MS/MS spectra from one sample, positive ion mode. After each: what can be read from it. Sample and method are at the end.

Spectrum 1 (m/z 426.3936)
peakList = {81.0696: (94, "C6H9+"), 138.1301: 254, 166.1267: 94, 184.1330: (999, "C10H18NO2+"), 207.1412: 99, 242.2841: (257, "C16H36N+"), 324.3262: (115, "C21H42NO+"), 408.3856: (634, "C26H50NO2+ (loss of H2O)"), 409.3841: 415, 426.3948: (205, "C26H52NO3+ precursor")}
Call: Best ion formula, uncertain: C26H52NO3+. Elutes at 6.6 min.

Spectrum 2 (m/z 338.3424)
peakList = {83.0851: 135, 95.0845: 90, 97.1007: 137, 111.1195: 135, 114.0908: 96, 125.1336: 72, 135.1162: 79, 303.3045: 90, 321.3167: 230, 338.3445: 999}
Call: Neutral losses: NH3 to 321.3167, H2O + NH3 to 303.3045. Elutes at 6.6 min.

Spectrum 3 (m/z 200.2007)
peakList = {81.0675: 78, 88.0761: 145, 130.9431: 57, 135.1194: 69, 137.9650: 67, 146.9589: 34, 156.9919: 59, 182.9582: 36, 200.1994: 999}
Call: C12H26NO+; most likely C12H25NO as [M+H]+. No structure assigned. Elutes at 6.4 min.

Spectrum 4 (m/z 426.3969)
peakList = {87.0432: (125, "C4H7O2+"), 93.0735: 167, 166.1220: (188, "C10H16NO+"), 169.0409: 167, 184.1337: (515, "C10H18NO2+"), 185.1416: 195, 242.2854: (279, "C16H36N+"), 385.2452: 289, 408.3827: (999, "C26H50NO2+ (loss of H2O)"), 409.4039: 143}
Call: Best ion formula, uncertain: C26H52NO3+. A better scan would help confirm this. Elutes at 6.6 min.

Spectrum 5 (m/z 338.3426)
peakList = {83.0861: (86, "C6H11+"), 95.0865: (108, "C7H11+"), 97.1023: 119, 100.0759: (91, "C5H10NO+"), 142.1251: 62, 149.1333: (73, "C11H17+"), 303.3073: 201, 321.3157: (297, "C22H41O+ (loss of NH3)"), 322.3247: 116, 338.3427: (999, "C22H44NO+ precursor")}
Call: A weak lead: FA 22:1 amide, C22H43NO, [M+H]+. Elutes at 6.8 min.

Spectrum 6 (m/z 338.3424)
peakList = {81.0692: (60, "C6H9+"), 83.0850: (127, "C6H11+"), 95.0850: (91, "C7H11+"), 97.1009: (124, "C7H13+"), 100.0760: (69, "C5H10NO+"), 114.0916: (74, "C6H12NO+"), 135.1164: (65, "C10H15+"), 303.3089: 86, 321.3160: (133, "C22H41O+ (loss of NH3)"), 338.3429: (999, "C22H44NO+ precursor")}
Call: C22H44NO+; most likely C22H43NO as [M+H]+. No structure assigned. Class: Fatty Acyls. Elutes at 6.8 min.

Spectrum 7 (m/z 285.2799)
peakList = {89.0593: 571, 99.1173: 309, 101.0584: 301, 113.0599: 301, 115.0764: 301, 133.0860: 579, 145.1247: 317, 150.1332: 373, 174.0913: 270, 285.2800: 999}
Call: Best ion formula, uncertain: C18H37O2+. A better scan would help confirm this. Elutes at 6.9 min.

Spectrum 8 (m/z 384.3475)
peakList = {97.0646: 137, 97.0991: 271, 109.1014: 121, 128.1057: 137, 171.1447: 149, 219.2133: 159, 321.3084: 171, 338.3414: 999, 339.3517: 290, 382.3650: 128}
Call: Composition C23H46NO3+; not identified further. Elutes at 6.4 min.

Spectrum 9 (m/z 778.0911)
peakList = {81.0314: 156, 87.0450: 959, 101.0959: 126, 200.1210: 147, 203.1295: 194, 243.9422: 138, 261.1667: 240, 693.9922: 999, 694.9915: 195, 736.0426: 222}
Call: Neutral losses: C3H6 to 736.0426. Elutes at 6.5 min.

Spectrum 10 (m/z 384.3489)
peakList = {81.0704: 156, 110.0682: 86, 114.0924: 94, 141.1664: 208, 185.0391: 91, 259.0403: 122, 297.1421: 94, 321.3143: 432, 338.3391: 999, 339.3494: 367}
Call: Best ion formula, uncertain: C23H46NO3+. Elutes at 6.4 min.

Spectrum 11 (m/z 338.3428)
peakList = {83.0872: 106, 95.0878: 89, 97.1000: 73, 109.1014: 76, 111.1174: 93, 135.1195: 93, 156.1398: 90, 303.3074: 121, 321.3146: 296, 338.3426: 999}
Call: A weak lead: FA 22:1 amide, C22H43NO, [M+H]+. Elutes at 6.2 min.

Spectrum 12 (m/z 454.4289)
peakList = {138.1275: (457, "C9H16N+"), 184.1336: (807, "C10H18NO2+"), 187.0378: 236, 268.2981: (137, "C18H38N+"), 270.3155: (361, "C18H40N+"), 354.2154: 82, 408.4206: (106, "C27H54NO+ (loss of CH2O2)"), 436.4170: (999, "C28H54NO2+ (loss of H2O)"), 437.4140: 247, 454.4233: (204, "C28H56NO3+ precursor")}
Call: [M+H]+ of C28H55NO3; a weak lead is 10-(octadecylamino)-10-oxodecanoic acid, CCCCCCCCCCCCCCCCCCNC(=O)CCCCCCCCC(=O)O or something close to it. Class: Fatty Acyls. Elutes at 6.3 min.
Possible structures for C28H55NO3 [M+H]+ (probability): 10-(octadecylamino)-10-oxodecanoic acid, CCCCCCCCCCCCCCCCCCNC(=O)CCCCCCCCC(=O)O, p=63%; something else, p=37%

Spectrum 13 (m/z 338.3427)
peakList = {81.0695: (63, "C6H9+"), 83.0862: (74, "C6H11+"), 97.1001: (72, "C7H13+"), 100.0753: (68, "C5H10NO+"), 111.1170: (71, "C8H15+"), 114.0920: (89, "C6H12NO+"), 135.1178: (69, "C10H15+"), 303.3058: (84, "C22H39+ (loss of H2O + NH3)"), 321.3172: 225, 338.3427: (999, "C22H44NO+ precursor")}
Call: Composition C22H44NO+; not identified further. Class: Fatty Acyls. Elutes at 6.9 min.

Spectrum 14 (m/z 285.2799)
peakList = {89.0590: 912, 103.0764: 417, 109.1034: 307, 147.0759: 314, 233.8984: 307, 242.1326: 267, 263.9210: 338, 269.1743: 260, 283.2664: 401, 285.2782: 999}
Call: C18H37O2+; most likely C18H36O2 as [M+H]+. No structure assigned. Elutes at 6.5 min.

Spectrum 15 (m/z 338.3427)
peakList = {83.0854: (105, "C6H11+"), 93.0690: (74, "C7H9+"), 97.1003: (120, "C7H13+"), 100.0758: (78, "C5H10NO+"), 109.1010: (76, "C8H13+"), 111.1191: 116, 123.1167: (76, "C9H15+"), 303.3038: (95, "C22H39+ (loss of H2O + NH3)"), 321.3148: (253, "C22H41O+ (loss of NH3)"), 338.3429: (999, "C22H44NO+ precursor")}
Call: C22H44NO+; most likely C22H43NO as [M+H]+. No structure assigned. Class: Fatty Acyls. Elutes at 6.9 min.

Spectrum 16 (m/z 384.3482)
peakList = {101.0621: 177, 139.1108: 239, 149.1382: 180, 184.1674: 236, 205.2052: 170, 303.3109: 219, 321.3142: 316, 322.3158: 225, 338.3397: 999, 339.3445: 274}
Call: Composition C23H46NO3+; not identified further. Elutes at 6.4 min.

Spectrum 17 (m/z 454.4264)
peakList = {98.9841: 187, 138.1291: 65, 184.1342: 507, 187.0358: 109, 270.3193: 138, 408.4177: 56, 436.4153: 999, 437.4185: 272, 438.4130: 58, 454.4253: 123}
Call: Neutral losses: H2O to 436.4153. Candidate ion formulas, none certain: C28H56NO3+, score 0.92. Top candidate: [M+H]+ of C28H55NO3. Under C28H56NO3+: fragment formulas: 436.4153 C28H54NO2+, 408.4177 C27H54NO+, 184.1342 C10H18NO2+. Elutes at 6.8 min.

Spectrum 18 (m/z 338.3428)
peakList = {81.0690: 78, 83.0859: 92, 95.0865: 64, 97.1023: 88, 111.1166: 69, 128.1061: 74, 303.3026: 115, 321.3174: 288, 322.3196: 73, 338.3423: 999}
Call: Composition C22H44NO+; not identified further. A better scan would help confirm this. Elutes at 6.7 min.

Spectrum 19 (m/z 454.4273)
peakList = {81.0679: 100, 88.1148: 89, 93.0705: (75, "C7H9+"), 184.1334: (600, "C10H18NO2+"), 187.0383: 116, 270.3205: 253, 408.4319: 91, 436.4158: (999, "C28H54NO2+ (loss of H2O)"), 437.4217: 224, 454.4318: 285}
Call: [M+H]+ of C28H55NO3; a weak lead is 10-(octadecylamino)-10-oxodecanoic acid, CCCCCCCCCCCCCCCCCCNC(=O)CCCCCCCCC(=O)O or something close to it. Class: Fatty Acyls. Elutes at 6.3 min.
Possible structures for C28H55NO3 [M+H]+ (probability): 10-(octadecylamino)-10-oxodecanoic acid, CCCCCCCCCCCCCCCCCCNC(=O)CCCCCCCCC(=O)O, p=60%; something else, p=40%

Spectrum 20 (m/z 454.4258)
peakList = {87.0438: (140, "C4H7O2+"), 138.1258: 185, 184.1311: 341, 187.0383: 371, 270.3165: (410, "C18H40N+"), 271.3170: 114, 408.4218: (145, "C27H54NO+ (loss of CH2O2)"), 436.4146: (999, "C28H54NO2+ (loss of H2O)"), 437.4154: 367, 454.4255: (259, "C28H56NO3+ precursor")}
Call: Composition C28H56NO3+; not identified further. A better scan would help confirm this. Elutes at 6.3 min.
Possible structures for C28H55NO3 [M+H]+ (probability): 10-(octadecylamino)-10-oxodecanoic acid, CCCCCCCCCCCCCCCCCCNC(=O)CCCCCCCCC(=O)O, p=18%; something else, p=82%

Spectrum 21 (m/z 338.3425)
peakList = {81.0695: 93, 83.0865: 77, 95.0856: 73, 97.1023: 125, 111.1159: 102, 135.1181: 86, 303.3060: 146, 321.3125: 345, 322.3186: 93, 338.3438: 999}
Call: Composition C22H44NO+; not identified further. Elutes at 6.7 min.

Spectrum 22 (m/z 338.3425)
peakList = {83.0867: 122, 97.1020: (103, "C7H13+"), 109.1013: (96, "C8H13+"), 111.1182: 78, 114.0911: (174, "C6H12NO+"), 212.2009: (81, "C13H26NO+"), 303.3043: (176, "C22H39+ (loss of H2O + NH3)"), 321.3163: (229, "C22H41O+ (loss of NH3)"), 322.3206: 86, 338.3416: (999, "C22H44NO+ precursor")}
Call: A weak lead: FA 22:1 amide, C22H43NO, [M+H]+. Elutes at 6.7 min.

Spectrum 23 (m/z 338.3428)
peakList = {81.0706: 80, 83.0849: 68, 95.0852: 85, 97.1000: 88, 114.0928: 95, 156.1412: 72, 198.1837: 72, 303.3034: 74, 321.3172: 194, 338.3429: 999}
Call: Composition C22H44NO+; not identified further. A better scan would help confirm this. Elutes at 6.7 min.

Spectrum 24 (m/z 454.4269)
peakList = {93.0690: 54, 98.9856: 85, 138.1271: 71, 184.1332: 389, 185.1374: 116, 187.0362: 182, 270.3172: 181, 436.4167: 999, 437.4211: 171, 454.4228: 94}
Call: Neutral losses: H2O to 436.4167. Candidate ion formulas, none certain: C28H56NO3+, score 0.94. Top candidate: [M+H]+ of C28H55NO3. Under C28H56NO3+: peaks explained: 436.4167 C28H54NO2+, 184.1332 C10H18NO2+, 138.1271 C9H16N+, 93.0690 C7H9+. Elutes at 6.8 min.

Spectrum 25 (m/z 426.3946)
peakList = {121.1042: 96, 138.1306: 171, 145.1056: 65, 156.1057: 72, 166.1225: (228, "C10H16NO+"), 184.1334: (849, "C10H18NO2+"), 217.0020: 70, 242.2861: 349, 408.3856: (999, "C26H50NO2+ (loss of H2O)"), 409.3809: 313}
Call: Composition C26H52NO3+; not identified further. A better scan would help confirm this. Elutes at 6.7 min.

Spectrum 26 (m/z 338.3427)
peakList = {81.0706: (93, "C6H9+"), 83.0856: (117, "C6H11+"), 111.1169: (109, "C8H15+"), 114.0915: (76, "C6H12NO+"), 121.1019: (81, "C9H13+"), 128.1060: (81, "C7H14NO+"), 184.1692: (92, "C11H22NO+"), 303.3046: (86, "C22H39+ (loss of H2O + NH3)"), 321.3173: 262, 338.3425: (999, "C22H44NO+ precursor")}
Call: A weak lead: FA 22:1 amide, C22H43NO, [M+H]+. Elutes at 6.7 min.

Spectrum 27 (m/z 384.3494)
peakList = {83.0869: 166, 109.1012: (90, "C8H13+"), 114.0933: 90, 125.1348: 81, 153.1286: 107, 155.0841: 88, 203.1454: 83, 338.2987: 93, 338.3412: (999, "C22H44NO+ (loss of CH2O2)"), 382.2348: 98}
Call: Best ion formula, uncertain: C23H46NO3+. A better scan would help confirm this. Elutes at 6.2 min.

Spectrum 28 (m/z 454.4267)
peakList = {95.0855: (50, "C7H11+"), 98.9851: 113, 166.1271: 107, 184.1332: (539, "C10H18NO2+"), 187.0354: 145, 270.3171: (208, "C18H40N+"), 408.4180: (83, "C27H54NO+ (loss of CH2O2)"), 436.4147: (999, "C28H54NO2+ (loss of H2O)"), 437.4164: 189, 454.4252: (166, "C28H56NO3+ precursor")}
Call: [M+H]+ of C28H55NO3; a weak lead is 10-(octadecylamino)-10-oxodecanoic acid, CCCCCCCCCCCCCCCCCCNC(=O)CCCCCCCCC(=O)O or something close to it. Class: Fatty Acyls. Elutes at 6.8 min.
Possible structures for C28H55NO3 [M+H]+ (probability): 10-(octadecylamino)-10-oxodecanoic acid, CCCCCCCCCCCCCCCCCCNC(=O)CCCCCCCCC(=O)O, p=64%; something else, p=36%

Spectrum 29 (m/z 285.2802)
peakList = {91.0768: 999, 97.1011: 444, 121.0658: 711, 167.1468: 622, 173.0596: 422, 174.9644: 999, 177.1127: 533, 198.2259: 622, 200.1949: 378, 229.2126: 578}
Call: Best ion formula, uncertain: C18H37O2+. A better scan would help confirm this. Elutes at 7.0 min.

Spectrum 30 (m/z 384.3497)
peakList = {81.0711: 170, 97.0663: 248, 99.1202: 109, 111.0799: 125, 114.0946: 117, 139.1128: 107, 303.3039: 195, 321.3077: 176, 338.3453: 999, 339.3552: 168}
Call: Composition C23H46NO3+; not identified further. A better scan would help confirm this. Elutes at 6.3 min.

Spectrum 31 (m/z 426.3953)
peakList = {121.1006: (116, "C9H13+"), 165.0947: 119, 166.1276: 113, 184.1346: 651, 203.1736: 138, 240.2722: 203, 242.2856: (321, "C16H36N+"), 242.3072: 132, 408.3831: (999, "C26H50NO2+ (loss of H2O)"), 409.3902: 467}
Call: Composition C26H52NO3+; not identified further. A better scan would help confirm this. Elutes at 6.7 min.

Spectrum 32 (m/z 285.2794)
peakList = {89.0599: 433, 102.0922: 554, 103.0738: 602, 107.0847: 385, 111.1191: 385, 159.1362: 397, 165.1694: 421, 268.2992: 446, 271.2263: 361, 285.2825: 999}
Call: Composition C18H37O2+; not identified further. Elutes at 6.8 min.

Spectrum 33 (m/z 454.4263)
peakList = {85.1011: (141, "C6H13+"), 98.9800: 195, 138.1291: 210, 166.1244: 108, 184.1337: (618, "C10H18NO2+"), 270.3167: (240, "C18H40N+"), 408.4208: (119, "C27H54NO+ (loss of CH2O2)"), 436.4141: (999, "C28H54NO2+ (loss of H2O)"), 437.4154: 321, 454.4259: (249, "C28H56NO3+ precursor")}
Call: Composition C28H56NO3+; not identified further. A better scan would help confirm this. Elutes at 6.2 min.
Possible structures for C28H55NO3 [M+H]+ (probability): 10-(octadecylamino)-10-oxodecanoic acid, CCCCCCCCCCCCCCCCCCNC(=O)CCCCCCCCC(=O)O, p=18%; something else, p=82%

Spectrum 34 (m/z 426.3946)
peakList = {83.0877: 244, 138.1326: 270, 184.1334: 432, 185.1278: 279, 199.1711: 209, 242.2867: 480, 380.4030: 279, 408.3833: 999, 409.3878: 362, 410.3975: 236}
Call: Composition C26H52NO3+; not identified further. Elutes at 6.6 min.

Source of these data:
Instrument: maXis
Run type: blank
Method: RP C18 LC-MS/MS positive, maXis qTOF
Title: AMG 500 antibiotics 09222016
Tags: Fecal, American Gut, antibiotic
